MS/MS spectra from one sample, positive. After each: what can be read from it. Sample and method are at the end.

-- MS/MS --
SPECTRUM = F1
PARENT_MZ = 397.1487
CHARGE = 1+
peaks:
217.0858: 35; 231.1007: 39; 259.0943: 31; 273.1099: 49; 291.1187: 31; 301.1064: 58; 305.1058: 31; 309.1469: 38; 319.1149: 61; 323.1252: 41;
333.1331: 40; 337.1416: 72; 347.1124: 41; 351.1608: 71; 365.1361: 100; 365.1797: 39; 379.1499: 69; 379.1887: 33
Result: Losses from the precursor: CH2O2 + H2O to 333.1331, C6H12O6 to 217.0858. RT = 271 s

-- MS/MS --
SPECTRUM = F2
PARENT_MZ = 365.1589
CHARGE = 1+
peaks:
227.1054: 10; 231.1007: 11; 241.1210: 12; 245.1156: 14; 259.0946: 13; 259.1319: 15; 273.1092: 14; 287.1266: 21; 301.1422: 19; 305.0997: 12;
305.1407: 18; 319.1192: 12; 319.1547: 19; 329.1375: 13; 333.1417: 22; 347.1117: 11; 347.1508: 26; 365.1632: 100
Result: Losses from the precursor: 2 H2O to 329.1375, CH2O2 + H2O to 301.1422. RT = 286 s

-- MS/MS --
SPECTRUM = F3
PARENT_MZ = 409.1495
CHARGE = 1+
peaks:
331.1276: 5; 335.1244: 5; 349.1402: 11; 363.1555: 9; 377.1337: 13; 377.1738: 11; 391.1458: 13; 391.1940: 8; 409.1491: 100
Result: Composition C20H25O9+; not identified further. This scan alone may not settle the call. RT = 256 s

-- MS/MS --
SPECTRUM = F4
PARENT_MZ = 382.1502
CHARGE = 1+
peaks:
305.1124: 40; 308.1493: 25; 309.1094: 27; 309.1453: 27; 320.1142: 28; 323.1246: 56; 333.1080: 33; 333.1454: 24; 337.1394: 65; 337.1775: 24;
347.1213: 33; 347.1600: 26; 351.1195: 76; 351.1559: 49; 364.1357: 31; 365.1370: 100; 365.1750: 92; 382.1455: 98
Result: Losses from the precursor: C2H2O3 to 308.1493. RT = 214 s

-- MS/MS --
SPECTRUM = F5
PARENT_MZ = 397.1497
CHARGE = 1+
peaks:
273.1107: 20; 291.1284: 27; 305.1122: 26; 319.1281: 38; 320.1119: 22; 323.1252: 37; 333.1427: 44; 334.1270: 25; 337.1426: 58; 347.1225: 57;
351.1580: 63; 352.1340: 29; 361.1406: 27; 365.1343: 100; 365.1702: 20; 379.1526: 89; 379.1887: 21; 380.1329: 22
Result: Likely metal adduct ion. RT = 222 s

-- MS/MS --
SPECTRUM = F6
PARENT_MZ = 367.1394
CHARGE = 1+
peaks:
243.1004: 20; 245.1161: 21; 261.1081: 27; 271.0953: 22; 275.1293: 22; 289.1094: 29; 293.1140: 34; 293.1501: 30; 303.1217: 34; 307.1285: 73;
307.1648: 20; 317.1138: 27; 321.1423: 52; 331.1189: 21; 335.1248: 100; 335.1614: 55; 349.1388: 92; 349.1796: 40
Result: Reads as calcium adduct ion (CaC13H26N3O5Na+). RT = 242 s

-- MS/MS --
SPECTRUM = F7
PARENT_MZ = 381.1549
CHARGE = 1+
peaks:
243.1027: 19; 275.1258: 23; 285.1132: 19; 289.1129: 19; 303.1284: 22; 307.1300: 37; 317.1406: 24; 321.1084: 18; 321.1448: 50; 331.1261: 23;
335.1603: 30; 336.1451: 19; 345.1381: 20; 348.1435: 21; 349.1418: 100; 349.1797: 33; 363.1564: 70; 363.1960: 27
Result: Ion formula probably C19H25O8+. This scan alone may not settle the call. RT = 257 s

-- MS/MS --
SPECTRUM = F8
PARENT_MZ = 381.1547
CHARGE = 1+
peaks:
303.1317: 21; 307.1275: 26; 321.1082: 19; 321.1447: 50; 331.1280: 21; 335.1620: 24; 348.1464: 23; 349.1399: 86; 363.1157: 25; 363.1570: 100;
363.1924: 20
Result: Composition C19H25O8+; not identified further. This scan alone may not settle the call. RT = 225 s

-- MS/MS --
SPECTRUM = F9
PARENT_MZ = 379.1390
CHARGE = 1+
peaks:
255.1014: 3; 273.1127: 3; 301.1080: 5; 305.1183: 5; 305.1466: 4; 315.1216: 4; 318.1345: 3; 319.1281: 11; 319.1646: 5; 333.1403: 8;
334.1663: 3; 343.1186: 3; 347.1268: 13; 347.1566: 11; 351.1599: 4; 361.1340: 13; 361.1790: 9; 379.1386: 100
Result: Ion formula probably C19H23O8+. This scan alone may not settle the call. RT = 254 s

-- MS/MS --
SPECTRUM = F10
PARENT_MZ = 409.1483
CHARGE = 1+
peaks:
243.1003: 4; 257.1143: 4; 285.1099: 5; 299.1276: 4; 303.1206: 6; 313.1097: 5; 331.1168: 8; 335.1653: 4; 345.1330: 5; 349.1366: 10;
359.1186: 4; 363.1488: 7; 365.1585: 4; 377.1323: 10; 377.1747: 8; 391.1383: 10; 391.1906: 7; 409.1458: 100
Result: Ion formula probably C20H25O9+. RT = 283 s

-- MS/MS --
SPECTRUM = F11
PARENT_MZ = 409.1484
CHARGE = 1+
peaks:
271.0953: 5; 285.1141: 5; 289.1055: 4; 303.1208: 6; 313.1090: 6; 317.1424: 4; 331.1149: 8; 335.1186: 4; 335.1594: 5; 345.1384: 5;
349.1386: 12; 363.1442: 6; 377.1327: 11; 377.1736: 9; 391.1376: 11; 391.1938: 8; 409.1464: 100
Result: Ion formula probably C20H25O9+. RT = 284 s

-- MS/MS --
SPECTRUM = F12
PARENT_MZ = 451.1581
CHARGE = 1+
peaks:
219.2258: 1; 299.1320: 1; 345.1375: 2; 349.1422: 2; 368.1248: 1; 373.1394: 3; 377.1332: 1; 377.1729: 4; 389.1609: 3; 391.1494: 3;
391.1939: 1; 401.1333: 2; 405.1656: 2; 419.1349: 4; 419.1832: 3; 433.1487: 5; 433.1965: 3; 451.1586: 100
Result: Composition C22H27O10+; not identified further. This scan alone may not settle the call. RT = 278 s

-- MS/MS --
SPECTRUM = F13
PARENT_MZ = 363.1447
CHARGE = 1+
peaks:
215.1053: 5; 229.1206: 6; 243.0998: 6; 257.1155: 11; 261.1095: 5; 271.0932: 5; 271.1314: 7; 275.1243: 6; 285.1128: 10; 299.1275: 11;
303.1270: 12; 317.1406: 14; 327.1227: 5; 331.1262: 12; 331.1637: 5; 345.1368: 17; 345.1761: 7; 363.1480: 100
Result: Losses from the precursor: 2 H2O to 327.1227, CH2O2 + H2O to 299.1275. RT = 271 s

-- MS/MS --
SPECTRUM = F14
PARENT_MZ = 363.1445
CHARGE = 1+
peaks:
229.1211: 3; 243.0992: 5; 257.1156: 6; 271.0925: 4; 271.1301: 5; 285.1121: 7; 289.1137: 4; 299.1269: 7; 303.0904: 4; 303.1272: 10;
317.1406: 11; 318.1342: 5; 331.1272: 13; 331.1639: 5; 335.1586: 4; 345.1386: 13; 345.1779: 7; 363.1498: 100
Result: Losses from the precursor: CH2O2 + H2O to 299.1269. RT = 249 s

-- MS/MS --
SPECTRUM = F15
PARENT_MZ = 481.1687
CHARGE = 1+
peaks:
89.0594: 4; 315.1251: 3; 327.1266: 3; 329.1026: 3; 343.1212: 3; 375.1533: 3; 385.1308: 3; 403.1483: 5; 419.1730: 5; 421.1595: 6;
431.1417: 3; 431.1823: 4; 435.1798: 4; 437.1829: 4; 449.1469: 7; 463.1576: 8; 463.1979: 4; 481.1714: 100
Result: Losses from the precursor: H2O to 463.1576. Low-mass fragments fit 89.0594 C4H9O2+. RT = 287 s

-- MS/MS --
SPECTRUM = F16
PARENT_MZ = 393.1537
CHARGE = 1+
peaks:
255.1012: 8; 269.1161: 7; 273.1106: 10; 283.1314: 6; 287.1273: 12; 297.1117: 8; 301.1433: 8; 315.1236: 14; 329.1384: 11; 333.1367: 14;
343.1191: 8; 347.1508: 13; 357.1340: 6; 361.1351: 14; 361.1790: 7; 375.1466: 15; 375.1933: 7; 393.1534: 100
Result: C20H25O8+; most likely C20H24O8 as [M+H]+. No structure assigned. RT = 293 s

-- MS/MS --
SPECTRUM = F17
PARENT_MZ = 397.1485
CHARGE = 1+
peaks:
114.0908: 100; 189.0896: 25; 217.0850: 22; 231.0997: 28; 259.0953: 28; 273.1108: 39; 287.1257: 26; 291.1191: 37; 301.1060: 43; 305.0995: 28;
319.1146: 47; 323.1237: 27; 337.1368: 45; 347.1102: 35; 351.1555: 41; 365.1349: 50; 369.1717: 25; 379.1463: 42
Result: Losses from the precursor: C6H12O6 to 217.0850. Low-mass fragments fit 114.0908 C6H12NO+. RT = 287 s

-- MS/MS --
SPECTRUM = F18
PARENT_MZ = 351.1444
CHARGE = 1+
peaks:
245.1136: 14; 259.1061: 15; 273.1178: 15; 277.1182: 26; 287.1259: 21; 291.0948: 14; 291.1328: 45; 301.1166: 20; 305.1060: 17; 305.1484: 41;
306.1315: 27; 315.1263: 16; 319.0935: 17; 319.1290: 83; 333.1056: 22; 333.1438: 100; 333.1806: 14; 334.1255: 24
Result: Ion formula probably C18H23O7+. This scan alone may not settle the call. RT = 215 s

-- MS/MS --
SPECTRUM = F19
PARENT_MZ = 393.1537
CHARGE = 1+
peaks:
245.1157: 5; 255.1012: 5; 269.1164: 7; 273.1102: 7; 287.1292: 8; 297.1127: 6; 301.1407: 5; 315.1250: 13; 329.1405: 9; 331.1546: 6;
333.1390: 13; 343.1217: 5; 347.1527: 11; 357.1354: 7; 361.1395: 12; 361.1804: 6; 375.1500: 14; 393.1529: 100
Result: Composition C20H25O8+; not identified further. This scan alone may not settle the call. RT = 290 s

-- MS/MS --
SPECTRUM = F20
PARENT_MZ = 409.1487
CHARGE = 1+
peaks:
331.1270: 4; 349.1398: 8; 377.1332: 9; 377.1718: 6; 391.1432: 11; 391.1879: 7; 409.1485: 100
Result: Composition C20H25O9+; not identified further. This scan alone may not settle the call. RT = 258 s

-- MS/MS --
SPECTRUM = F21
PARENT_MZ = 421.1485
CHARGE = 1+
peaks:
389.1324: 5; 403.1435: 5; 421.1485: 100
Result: Composition C21H25O9+; not identified further. This scan alone may not settle the call. RT = 263 s

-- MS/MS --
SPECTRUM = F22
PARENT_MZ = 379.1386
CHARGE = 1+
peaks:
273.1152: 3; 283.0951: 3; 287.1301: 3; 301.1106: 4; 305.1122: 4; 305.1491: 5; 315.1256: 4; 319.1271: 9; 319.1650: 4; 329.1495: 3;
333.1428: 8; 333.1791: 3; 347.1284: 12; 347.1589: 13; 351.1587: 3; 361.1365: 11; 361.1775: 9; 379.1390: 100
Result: Composition C19H23O8+; not identified further. This scan alone may not settle the call. RT = 252 s

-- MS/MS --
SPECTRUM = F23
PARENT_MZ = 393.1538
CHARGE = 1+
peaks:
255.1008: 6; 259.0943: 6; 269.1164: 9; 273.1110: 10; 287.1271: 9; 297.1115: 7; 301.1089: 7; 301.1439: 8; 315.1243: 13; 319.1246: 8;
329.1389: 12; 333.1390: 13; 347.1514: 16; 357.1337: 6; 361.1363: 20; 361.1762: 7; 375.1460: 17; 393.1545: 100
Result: Composition C20H25O8+; not identified further. This scan alone may not settle the call. RT = 278 s

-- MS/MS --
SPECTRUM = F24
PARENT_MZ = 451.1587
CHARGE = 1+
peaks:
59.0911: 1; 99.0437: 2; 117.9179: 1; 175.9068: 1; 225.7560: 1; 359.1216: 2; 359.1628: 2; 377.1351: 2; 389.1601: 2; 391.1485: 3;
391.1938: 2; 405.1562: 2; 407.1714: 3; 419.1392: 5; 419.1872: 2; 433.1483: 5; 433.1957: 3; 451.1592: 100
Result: Ion formula probably C22H27O10+. RT = 276 s

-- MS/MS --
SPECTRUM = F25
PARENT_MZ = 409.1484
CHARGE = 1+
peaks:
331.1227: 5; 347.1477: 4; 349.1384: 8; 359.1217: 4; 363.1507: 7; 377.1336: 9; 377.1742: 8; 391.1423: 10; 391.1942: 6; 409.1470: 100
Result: Composition C20H25O9+; not identified further. This scan alone may not settle the call. RT = 270 s

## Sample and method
Source given for the study: environmental samples
Instrument: Q Exactive
Setting: Eastern Tropical North Pacific, deep water (>500 m)
Material: deep seawater dissolved organic matter
Title: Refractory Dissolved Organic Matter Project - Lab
